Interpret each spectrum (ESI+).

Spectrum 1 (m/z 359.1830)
62.0604 82
67.0545 53 C5H7+
81.0700 136 C6H9+
93.0698 71 C7H9+
95.0853 79 C7H11+
96.0893 43
106.0731 43
107.0857 57 C8H11+
108.0890 45
121.1012 42 C9H13+
133.1019 48 C10H13+
147.1163 51 C11H15+
148.1200 60
160.1204 72
197.1356 88
214.1664 43
341.1714 140 C19H26NaO4+
359.1828 999 C19H28NaO5+ precursor
Interpretation: Tentative composition C19H28NaO5+. tR 294 s.

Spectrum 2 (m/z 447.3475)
73.0287 95 C3H5O2+
81.0705 70 C6H9+
83.0859 62 C6H11+
84.0445 238
89.0602 85
95.0858 88 C7H11+
109.1011 56 C8H13+
119.0856 59 C9H11+
130.0499 337
133.0648 999 C9H9O+
133.1012 69 C10H13+
135.1172 55 C10H15+
148.0609 191
274.0920 47
301.1561 72
400.2516 47
411.2886 70
429.3003 62
Interpretation: Tentative composition C28H47O4+. tR 298 s.

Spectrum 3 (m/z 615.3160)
58.0418 79
73.0287 409 C3H5O2+
73.0651 90 C4H9O+
80.0546 203
87.0442 222 C4H7O2+
89.0598 808
102.0676 189
124.0807 130
133.0860 439
146.0578 101 C7H9NNaO+
146.0938 67 C8H13NNa+
177.1123 185
202.0839 779 C10H13NNaO2+
221.1385 64
313.1518 999
314.1551 109
325.1521 333
615.3150 76 C33H44N4NaO6+ precursor
Interpretation: [M+Na]+ of C33H44N4O6; best candidate, uncertain: Urobilinogen, CCC1=C(C)C(Cc2[nH]c(Cc3[nH]c(CC4NC(=O)C(C)=C4CC)c(C)c3CCC(=O)O)c(CCC(=O)O)c2C)NC1=O. Likely class: Tetrapyrroles and derivatives. tR 301 s.
Structure candidates for C33H44N4O6 [M+Na]+, most likely first: Urobilinogen, CCC1=C(C)C(Cc2[nH]c(Cc3[nH]c(CC4NC(=O)C(C)=C4CC)c(C)c3CCC(=O)O)c(CCC(=O)O)c2C)NC1=O: 0.52 | CCC1=C(C)C(Cc2[nH]c(Cc3[nH]c(CC4NC(=O)C(CC)=C4C)c(C)c3CCC(=O)O)c(CCC(=O)O)c2C)NC1=O: 0.10 | other: 0.38

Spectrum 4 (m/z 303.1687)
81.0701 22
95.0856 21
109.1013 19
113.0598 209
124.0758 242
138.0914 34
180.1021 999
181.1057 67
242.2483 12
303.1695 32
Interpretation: By mass alone: 124.0758 C7H10NO+, 113.0598 C6H9O2+. Tentative formulas, best first: C17H23N2O3+ (87% of fragment height). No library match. tR 301 s.

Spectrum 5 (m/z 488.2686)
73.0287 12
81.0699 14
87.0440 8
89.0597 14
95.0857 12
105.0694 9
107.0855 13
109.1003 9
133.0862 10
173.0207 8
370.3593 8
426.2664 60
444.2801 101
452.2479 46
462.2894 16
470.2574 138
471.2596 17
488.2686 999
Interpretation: Mass differences fit H2O to 470.2574, 2 H2O to 452.2479, CO2 to 444.2801. By mass alone: 133.0862 C6H13O3+, 107.0855 C8H11+, 105.0694 C8H9+, 95.0857 C7H11+, 89.0597 C4H9O2+, 87.0440 C4H7O2+, 81.0699 C6H9+, 73.0287 C3H5O2+. No formula scored well. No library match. tR 302 s.

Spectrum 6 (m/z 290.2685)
56.0500 50 C3H6N+
57.0704 31 C4H9+
58.0656 46 C3H8N+
60.0449 15 C2H6NO+
71.0858 26 C5H11+
73.0652 6
74.0603 66 C3H8NO+
85.1012 16 C6H13+
86.0599 17 C4H8NO+
88.0759 85 C4H10NO+
106.0862 5
118.0861 36 C5H12NO2+
122.0813 89 C4H12NO3+
166.0863 333
242.2479 345 C15H32NO+
243.2511 28
272.2581 22 C16H34NO2+
290.2686 999 C16H36NO3+ precursor
Interpretation: C16H36NO3+; most likely C16H35NO3 as [M+H]+. No structure assigned. Likely class: Organonitrogen compounds. tR 304 s.
Structure candidates for C16H35NO3 [M+H]+, most likely first: N,N-bis(2-hydroxyethyl)dodecan-1-amine oxide, CCCCCCCCCCCC[N+]([O-])(CCO)CCO: 0.49 | other: 0.51

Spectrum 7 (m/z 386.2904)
55.0547 39 C4H7+
60.0812 197 C3H10N+
67.0546 123 C5H7+
69.0702 36 C5H9+
81.0701 182 C6H9+
83.0857 235 C6H11+
85.0285 180 C4H5O2+
95.0856 655 C7H11+
97.1012 77 C7H13+
109.1012 552 C8H13+
123.1168 103 C9H15+
144.1020 58 C7H14NO2+
145.0496 35 C6H9O4+
165.1639 191 C12H21+
183.1744 252 C12H23O+
229.1086 37
327.2163 46 C18H31O5+
386.2904 999 C21H40NO5+ precursor
Interpretation: C21H40NO5+; most likely C21H39NO5 as [M+H]+. No structure assigned. tR 305 s.

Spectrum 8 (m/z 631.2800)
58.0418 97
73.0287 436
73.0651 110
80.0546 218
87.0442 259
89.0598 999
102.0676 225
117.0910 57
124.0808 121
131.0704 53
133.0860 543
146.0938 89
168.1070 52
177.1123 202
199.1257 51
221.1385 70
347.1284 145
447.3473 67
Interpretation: By mass alone: 133.0860 C6H13O3+, 131.0704 C6H11O3+, 117.0910 C6H13O2+, 89.0598 C4H9O2+, 87.0442 C4H7O2+, 73.0651 C4H9O+, 73.0287 C3H5O2+. Possible markers: 133.0860 (polyethylene glycol unit), 89.0598 (polyethylene glycol unit). No formula scored well. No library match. tR 305 s.

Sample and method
Mass spectrometer: Q Exactive
Preparation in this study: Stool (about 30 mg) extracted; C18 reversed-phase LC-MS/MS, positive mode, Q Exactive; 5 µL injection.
Run type: pooled QC
Method: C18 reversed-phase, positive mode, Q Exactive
Dataset: SEED - Hyperbaric
